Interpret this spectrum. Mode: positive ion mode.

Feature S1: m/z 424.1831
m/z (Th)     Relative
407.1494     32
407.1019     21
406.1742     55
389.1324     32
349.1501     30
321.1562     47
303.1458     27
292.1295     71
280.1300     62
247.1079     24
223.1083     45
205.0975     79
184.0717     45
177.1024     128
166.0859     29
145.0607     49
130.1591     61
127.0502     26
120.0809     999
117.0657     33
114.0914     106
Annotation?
Tentatively NC(CO)C(=O)NCC(=O)NCC(=O)NC(Cc1ccccc1)C(=O)NCC(=O)O or a related isomer (C18H25N5O7, [M+H]+). Estimated probability 0.52. RT 147 s.
Peak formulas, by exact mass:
114.0914 C6H12NO+
120.0809 C8H10N+
130.1591 C8H20N+
145.0607 C5H9N2O3+
177.1024 C10H13N2O+
184.0717 C7H10N3O3+
205.0975 C11H13N2O2+
223.1083 C11H15N2O3+
280.1300 C13H18N3O4+
292.1295 C14H18N3O4+
321.1562 C15H21N4O4+

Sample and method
Source given for the study: environmental samples
Mass spectrometer: Q Exactive
Study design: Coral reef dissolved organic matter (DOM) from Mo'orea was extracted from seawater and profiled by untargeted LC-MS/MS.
Method: Q Exactive LC-MS/MS, PPL extract
Material: seawater DOM (PPL extract)
Setting: coral reef, Mo'orea
Project: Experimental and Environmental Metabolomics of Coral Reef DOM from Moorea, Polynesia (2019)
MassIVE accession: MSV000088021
